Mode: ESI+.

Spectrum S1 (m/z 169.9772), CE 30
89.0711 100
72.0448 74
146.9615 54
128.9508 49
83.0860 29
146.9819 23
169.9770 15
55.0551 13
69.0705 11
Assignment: Reads as inorganic or metal-containing ion. This scan alone may not settle the call. Elutes at 18.4 min.

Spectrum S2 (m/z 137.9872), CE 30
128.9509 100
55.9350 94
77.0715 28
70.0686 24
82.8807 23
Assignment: Reads as inorganic or metal-containing ion. Elutes at 18.5 min.

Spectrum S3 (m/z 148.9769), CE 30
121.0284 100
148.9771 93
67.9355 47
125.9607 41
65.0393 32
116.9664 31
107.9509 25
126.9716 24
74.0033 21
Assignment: Reads as inorganic or metal-containing ion. This scan alone may not settle the call. The spectrum may be mixed. Elutes at 18.5 min.

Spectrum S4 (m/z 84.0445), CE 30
84.0446 100 C4H6NO+ (precursor)
56.0501 38 C3H6N+
67.0172 2 C4H3O+
67.0547 2
58.9336 2
Assignment: Likely formula C4H5NO ([M+H]+, ion C4H6NO+). The spectrum may be mixed. Elutes at 18.5 min.

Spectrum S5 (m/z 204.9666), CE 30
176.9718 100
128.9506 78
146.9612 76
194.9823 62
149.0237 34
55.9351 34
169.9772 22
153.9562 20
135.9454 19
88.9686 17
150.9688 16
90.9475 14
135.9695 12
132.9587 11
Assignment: Reads as inorganic or metal-containing ion. Elutes at 18.5 min.

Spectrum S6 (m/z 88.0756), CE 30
70.0656 100 C4H8N+
88.0758 96 C4H10NO+ (precursor)
61.0290 30
86.0066 21
71.0496 13 C4H7O+
74.9979 7
70.9422 6
71.9407 5
53.0392 5 C4H5+
72.0449 5 C3H6NO+
60.0814 4 C3H10N+
85.0072 3
71.0133 3
60.0449 3
Assignment: Likely formula C4H9NO ([M+H]+, ion C4H10NO+). Elutes at 18.5 min.

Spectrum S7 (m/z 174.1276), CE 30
174.1276 100 C12H16N+ (precursor)
132.0810 15 C9H10N+
118.0651 7 C8H8N+
145.0885 5 C10H11N+•
159.1042 4 C11H13N+•
151.9400 4
87.0442 4
126.9555 2
144.0800 2 C10H10N+
158.0964 2 C11H12N+
90.9479 2
151.9604 2
90.9038 2
Assignment: Likely 2,2,4-Trimethyl-1,2-dihydroquinoline, CC1=CC(C)(C)Nc2ccccc21 or a close isomer (C12H15N, [M+H]+). Likely class: Quinolines and derivatives. Elutes at 18.5 min.
Candidates for C12H15N [M+H]+, with the chance of each: 45% 2,2,4-Trimethyl-1,2-dihydroquinoline, CC1=CC(C)(C)Nc2ccccc21; 55% something else

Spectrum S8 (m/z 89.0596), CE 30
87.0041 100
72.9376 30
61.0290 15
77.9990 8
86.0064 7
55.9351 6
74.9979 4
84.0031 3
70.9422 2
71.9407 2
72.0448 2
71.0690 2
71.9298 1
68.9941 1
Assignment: Likely formula C4H8O2 ([M+H]+, ion C4H9O2+). Some main peaks are unassigned, so the spectrum may be mixed. The spectrum may be mixed. Elutes at 18.6 min.

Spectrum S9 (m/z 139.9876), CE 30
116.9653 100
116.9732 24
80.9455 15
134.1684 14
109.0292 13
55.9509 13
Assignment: Reads as inorganic or metal-containing ion. The spectrum may be mixed. Elutes at 18.6 min.

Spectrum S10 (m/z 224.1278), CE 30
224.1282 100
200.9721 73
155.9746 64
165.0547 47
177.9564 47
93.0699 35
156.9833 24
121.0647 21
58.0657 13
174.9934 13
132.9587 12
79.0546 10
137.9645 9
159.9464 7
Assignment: Tentative composition C12H18NO3+. Some main peaks are unassigned, so the spectrum may be mixed. The spectrum may be mixed. Elutes at 18.6 min.

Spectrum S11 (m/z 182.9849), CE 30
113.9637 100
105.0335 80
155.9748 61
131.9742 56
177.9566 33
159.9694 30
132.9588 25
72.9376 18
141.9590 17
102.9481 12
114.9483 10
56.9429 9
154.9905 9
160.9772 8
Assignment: Reads as inorganic or metal-containing ion. Elutes at 18.6 min.

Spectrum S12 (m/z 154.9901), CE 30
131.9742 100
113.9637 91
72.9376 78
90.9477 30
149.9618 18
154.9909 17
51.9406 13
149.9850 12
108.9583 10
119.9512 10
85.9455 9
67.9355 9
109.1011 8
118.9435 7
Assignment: Reads as inorganic or metal-containing ion. Elutes at 18.6 min.

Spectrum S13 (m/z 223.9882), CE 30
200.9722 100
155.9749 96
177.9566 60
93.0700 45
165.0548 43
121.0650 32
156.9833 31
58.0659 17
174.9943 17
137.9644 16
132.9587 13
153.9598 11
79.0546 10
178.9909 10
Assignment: Reads as inorganic or metal-containing ion. Elutes at 18.6 min.

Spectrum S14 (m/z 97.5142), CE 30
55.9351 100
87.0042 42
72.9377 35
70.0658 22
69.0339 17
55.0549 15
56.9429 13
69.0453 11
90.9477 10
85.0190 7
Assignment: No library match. Formula: undetermined. The spectrum may be mixed. Elutes at 18.6 min.

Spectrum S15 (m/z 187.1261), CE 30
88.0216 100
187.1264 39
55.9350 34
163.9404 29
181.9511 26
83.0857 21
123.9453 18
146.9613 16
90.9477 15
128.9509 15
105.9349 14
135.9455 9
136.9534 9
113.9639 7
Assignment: Ion formula C9H19N2S+; adduct and structure open. This scan alone may not settle the call. Some main peaks are unassigned, so the spectrum may be mixed. Elutes at 18.7 min.

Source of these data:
Acquired on: Thermo Scientific Q Exactive Plus
MassIVE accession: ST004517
